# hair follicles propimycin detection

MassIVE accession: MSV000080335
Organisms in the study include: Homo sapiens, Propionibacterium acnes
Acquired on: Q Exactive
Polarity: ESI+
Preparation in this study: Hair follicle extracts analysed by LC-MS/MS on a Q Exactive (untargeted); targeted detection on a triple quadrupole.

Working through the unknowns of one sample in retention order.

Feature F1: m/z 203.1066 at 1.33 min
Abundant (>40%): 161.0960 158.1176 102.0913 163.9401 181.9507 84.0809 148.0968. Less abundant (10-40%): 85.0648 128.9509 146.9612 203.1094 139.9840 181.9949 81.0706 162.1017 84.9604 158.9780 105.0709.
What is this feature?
Mass differences fit C2H2O to 161.0960. Fragments with one fitting formula: 84.0809 C5H10N+, 81.0706 C6H9+. Commonly read as 84.0809 (lysine or pipecolate immonium), though other structures fit.

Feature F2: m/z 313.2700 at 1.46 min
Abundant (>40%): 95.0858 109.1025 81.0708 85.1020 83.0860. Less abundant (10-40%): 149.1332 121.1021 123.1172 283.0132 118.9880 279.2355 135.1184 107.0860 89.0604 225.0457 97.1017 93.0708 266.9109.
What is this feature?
Fragments with one fitting formula: 107.0860 C8H11+, 97.1017 C7H13+, 95.0858 C7H11+, 93.0708 C7H9+, 89.0604 C4H9O2+, 85.1020 C6H13+, 83.0860 C6H11+. Commonly read as 89.0604 (polyethylene glycol unit), though other structures fit.

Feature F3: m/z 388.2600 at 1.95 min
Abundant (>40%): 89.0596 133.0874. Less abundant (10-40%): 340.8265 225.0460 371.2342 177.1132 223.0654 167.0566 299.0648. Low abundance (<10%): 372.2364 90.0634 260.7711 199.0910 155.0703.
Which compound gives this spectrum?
Mass differences fit NH3 to 371.2342. Fragments with one fitting formula: 89.0596 C4H9O2+. Commonly read as 89.0596 (polyethylene glycol unit), though other structures fit.

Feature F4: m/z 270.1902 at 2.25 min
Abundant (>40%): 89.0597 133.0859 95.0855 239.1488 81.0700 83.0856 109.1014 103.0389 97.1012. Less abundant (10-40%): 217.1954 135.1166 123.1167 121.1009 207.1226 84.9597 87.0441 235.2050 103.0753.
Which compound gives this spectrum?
Mass differences fit CH5N to 239.1488. Fragments with one fitting formula: 109.1014 C8H13+, 97.1012 C7H13+, 95.0855 C7H11+, 83.0856 C6H11+, 81.0700 C6H9+.

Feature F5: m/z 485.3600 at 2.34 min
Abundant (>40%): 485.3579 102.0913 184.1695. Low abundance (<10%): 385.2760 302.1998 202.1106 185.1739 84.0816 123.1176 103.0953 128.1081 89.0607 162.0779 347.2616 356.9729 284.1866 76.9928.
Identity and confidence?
[M+H]+ of C26H48N2O6; best candidate, uncertain: CC1(C)CC(OC(=O)CCC(=O)OC2CC(C)(C)N(CCO)C(C)(C)C2)CC(C)(C)N1CCO. Estimated probability 0.69.
Structure candidates for C26H48N2O6 [M+H]+, most likely first: 0.69 CC1(C)CC(OC(=O)CCC(=O)OC2CC(C)(C)N(CCO)C(C)(C)C2)CC(C)(C)N1CCO | 0.04 CCON1C(C)(C)CC(OC(=O)CCC(=O)OC2CC(C)(C)N(OCC)C(C)(C)C2)CC1(C)C | 0.27 not listed
Peaks: 485.3579 C26H49N2O6+ (precursor) | 202.1106 C12H14N2O+• | 184.1695 C11H22NO+ | 102.0913 C5H12NO+ | 84.0816 C5H10N+

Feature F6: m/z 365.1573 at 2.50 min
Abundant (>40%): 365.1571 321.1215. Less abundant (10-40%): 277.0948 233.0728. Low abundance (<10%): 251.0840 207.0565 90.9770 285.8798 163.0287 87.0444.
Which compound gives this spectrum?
The ion is C14H30KO8+. Another ion of the same compound would help confirm this. Some main peaks are unassigned, so the spectrum may be mixed.

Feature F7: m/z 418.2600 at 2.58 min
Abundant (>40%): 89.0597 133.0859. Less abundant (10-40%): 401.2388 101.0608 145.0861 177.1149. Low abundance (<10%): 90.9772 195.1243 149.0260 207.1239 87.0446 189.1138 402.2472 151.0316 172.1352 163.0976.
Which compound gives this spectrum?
Fragments with one fitting formula: 145.0861 C7H13O3+, 89.0597 C4H9O2+, 87.0446 C4H7O2+. Commonly read as 89.0597 (polyethylene glycol unit), though other structures fit.

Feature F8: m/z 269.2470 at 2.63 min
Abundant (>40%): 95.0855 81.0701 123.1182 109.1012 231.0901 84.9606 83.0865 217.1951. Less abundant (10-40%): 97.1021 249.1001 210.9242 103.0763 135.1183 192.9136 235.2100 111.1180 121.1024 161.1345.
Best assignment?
The ion is C17H33O2+.

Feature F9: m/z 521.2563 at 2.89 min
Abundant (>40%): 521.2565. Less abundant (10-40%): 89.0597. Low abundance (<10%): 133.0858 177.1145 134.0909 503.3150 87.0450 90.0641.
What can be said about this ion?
C22H42NaO12+; most likely C22H42O12 as [M+Na]+. No structure assigned. Another ion of the same compound would help confirm this. Estimated probability 0.87.
Peaks: 521.2565 C22H42NaO12+ (precursor) | 133.0858 C6H13O3+ | 89.0597 C4H9O2+ | 87.0450 C4H7O2+

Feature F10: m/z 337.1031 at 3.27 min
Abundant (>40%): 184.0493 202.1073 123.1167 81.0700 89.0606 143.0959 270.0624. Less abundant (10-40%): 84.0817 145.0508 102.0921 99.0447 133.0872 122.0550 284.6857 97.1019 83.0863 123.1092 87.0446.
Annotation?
Fragments with one fitting formula: 102.0921 C5H12NO+, 99.0447 C5H7O2+, 97.1019 C7H13+, 89.0606 C4H9O2+, 87.0446 C4H7O2+, 83.0863 C6H11+, 81.0700 C6H9+. Commonly read as 89.0606 (polyethylene glycol unit), though other structures fit.

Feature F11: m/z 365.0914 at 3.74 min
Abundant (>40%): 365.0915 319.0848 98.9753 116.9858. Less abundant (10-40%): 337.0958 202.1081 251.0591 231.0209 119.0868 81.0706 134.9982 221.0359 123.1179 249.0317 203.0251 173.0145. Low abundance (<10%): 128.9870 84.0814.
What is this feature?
Mass differences fit CO to 337.0958, CH2O2 to 319.0848. Ranked ion formulas (unconfirmed): C15H17N4O5S+ (84% of fragment height). If right, neutral C15H16N4O5S, [M+H]+. Under C15H17N4O5S+: fragments: 337.0958 C14H17N4O4S+, 319.0848 C14H15N4O3S+, 251.0591 C10H11N4O2S+, 249.0317 C11H9N2O3S+, 231.0209 C11H7N2O2S+, 98.9753 H3O4S+, 84.0814 C5H10N+, 81.0706 C6H9+.

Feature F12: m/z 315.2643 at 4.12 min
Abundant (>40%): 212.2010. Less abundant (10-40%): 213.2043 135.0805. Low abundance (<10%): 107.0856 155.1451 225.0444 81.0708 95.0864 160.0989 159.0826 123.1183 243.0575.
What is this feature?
[M+H]+ of C17H34N2O3; best candidate, uncertain: 2-[3-(decanoylamino)propyl-dimethylazaniumyl]acetate, CCCCCCCCCC(=O)NCCC[N+](C)(C)CC(=O)[O-]. Estimated probability 0.53.
Structure candidates for C17H34N2O3 [M+H]+, most likely first: 0.53 2-[3-(decanoylamino)propyl-dimethylazaniumyl]acetate, CCCCCCCCCC(=O)NCCC[N+](C)(C)CC(=O)[O-] | 0.47 not listed
Peaks: 212.2010 C13H26NO+ | 135.0805 C9H11O+ | 107.0856 C8H11+

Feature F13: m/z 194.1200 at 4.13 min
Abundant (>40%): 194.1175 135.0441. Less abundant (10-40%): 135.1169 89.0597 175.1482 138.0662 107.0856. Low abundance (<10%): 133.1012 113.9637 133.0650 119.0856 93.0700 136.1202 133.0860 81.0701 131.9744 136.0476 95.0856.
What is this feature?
Fragments with one fitting formula: 89.0597 C4H9O2+. Commonly read as 89.0597 (polyethylene glycol unit), though other structures fit.

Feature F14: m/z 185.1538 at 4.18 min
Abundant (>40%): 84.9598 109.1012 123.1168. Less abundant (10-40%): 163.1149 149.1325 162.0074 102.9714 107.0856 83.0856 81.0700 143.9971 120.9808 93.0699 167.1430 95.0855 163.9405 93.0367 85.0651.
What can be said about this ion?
C11H21O2+; most likely C11H20O2 as [M+H]+. No structure assigned.

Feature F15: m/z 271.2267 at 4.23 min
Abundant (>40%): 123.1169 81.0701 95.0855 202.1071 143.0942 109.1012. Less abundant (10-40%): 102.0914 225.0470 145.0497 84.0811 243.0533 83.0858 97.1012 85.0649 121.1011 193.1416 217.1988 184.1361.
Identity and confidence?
Fragments with one fitting formula: 109.1012 C8H13+, 97.1012 C7H13+, 95.0855 C7H11+, 85.0649 C5H9O+, 83.0858 C6H11+, 81.0701 C6H9+.

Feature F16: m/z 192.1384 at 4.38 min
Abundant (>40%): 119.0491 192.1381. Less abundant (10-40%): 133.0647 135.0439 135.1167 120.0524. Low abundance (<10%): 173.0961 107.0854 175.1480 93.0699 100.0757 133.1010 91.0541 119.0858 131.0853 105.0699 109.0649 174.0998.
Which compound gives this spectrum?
The ion is C12H18NO+. A better scan would help confirm this. Estimated probability 0.98.
Peaks: 192.1381 C12H18NO+ (precursor) | 133.1010 C10H13+ (C2H5NO lost) | 133.0647 C9H9O+ (C3H9N lost) | 119.0491 C8H7O+ (C4H11N lost) | 107.0854 C8H11+ (C4H7NO lost) | 100.0757 C5H10NO+ (C7H8 lost) | 93.0699 C7H9+ (C5H9NO lost) | 91.0541 C7H7+

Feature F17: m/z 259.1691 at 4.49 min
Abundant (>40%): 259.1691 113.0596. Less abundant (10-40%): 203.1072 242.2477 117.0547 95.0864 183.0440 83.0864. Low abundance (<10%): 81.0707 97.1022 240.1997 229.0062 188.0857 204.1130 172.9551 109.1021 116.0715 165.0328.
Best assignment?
Ion formula probably C17H23O2+. A better scan would help confirm this. Estimated probability 0.81.
Peaks: 259.1691 C17H23O2+ (precursor) | 203.1072 C13H15O2+ (C4H8 lost) | 113.0596 C6H9O2+ | 109.1021 C8H13+ | 95.0864 C7H11+ | 83.0864 C6H11+ | 81.0707 C6H9+

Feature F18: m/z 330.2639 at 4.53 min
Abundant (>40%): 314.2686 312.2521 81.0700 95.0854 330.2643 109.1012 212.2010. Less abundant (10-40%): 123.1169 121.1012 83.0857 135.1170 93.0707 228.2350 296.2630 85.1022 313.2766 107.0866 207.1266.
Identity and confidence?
The ion is C18H36NO4+. Estimated probability 1.00.
Peaks: 330.2643 C18H36NO4+ (precursor) | 312.2521 C18H34NO3+ (H2O lost) | 212.2010 C13H26NO+ | 109.1012 C8H13+ | 95.0854 C7H11+ | 93.0707 C7H9+ | 85.1022 C6H13+ | 83.0857 C6H11+ | 81.0700 C6H9+

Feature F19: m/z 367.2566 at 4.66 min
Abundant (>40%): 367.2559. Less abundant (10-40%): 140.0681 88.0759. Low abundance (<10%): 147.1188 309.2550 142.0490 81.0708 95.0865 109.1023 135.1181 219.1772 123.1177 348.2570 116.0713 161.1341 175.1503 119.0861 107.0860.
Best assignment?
Fragments with one fitting formula: 142.0490 C6H8NO3+, 119.0861 C9H11+, 116.0713 C5H10NO2+, 107.0860 C8H11+, 95.0865 C7H11+, 88.0759 C4H10NO+, 81.0708 C6H9+.

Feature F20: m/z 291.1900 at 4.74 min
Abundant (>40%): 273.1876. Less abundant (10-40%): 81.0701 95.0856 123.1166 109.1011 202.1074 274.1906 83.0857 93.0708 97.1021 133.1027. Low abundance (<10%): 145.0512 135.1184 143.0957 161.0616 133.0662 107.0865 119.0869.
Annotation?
Fragments with one fitting formula: 109.1011 C8H13+, 95.0856 C7H11+, 83.0857 C6H11+, 81.0701 C6H9+.

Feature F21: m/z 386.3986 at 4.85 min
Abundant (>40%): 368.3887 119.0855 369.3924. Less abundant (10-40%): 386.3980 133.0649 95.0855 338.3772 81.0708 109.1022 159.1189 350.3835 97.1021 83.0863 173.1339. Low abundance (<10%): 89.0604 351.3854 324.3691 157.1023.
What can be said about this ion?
C24H52NO2+; most likely C24H51NO2 as [M+H]+. No structure assigned. Estimated probability 0.82.
Peaks: 386.3980 C24H52NO2+ (precursor) | 368.3887 C24H50NO+ (H2O lost) | 338.3772 C23H48N+ (CH4O2 lost) | 97.1021 C7H13+ | 95.0855 C7H11+ | 83.0863 C6H11+ | 81.0708 C6H9+

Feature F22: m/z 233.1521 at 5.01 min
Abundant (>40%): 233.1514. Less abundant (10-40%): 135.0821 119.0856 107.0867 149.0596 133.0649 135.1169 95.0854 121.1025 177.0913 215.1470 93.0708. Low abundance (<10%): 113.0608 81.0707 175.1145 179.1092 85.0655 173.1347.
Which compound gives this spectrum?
The ion is C13H22NaO2+. Another ion of the same compound would help confirm this.

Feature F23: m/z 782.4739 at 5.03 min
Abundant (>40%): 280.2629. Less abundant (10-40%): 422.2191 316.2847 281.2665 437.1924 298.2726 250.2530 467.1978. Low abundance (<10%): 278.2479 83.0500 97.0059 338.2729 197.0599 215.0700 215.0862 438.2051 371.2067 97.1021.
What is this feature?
Fragments with one fitting formula: 97.1021 C7H13+, 83.0500 C5H7O+.

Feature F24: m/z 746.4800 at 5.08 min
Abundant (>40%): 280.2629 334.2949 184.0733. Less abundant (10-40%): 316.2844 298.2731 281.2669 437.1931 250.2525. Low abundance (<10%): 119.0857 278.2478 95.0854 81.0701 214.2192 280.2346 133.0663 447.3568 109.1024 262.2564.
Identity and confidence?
Fragments with one fitting formula: 119.0857 C9H11+, 95.0854 C7H11+, 81.0701 C6H9+.

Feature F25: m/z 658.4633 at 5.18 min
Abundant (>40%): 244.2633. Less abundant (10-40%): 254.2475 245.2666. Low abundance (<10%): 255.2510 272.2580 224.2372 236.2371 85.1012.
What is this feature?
Ranked ion formulas (unconfirmed): C46H60NO2+ (76% of fragment height).
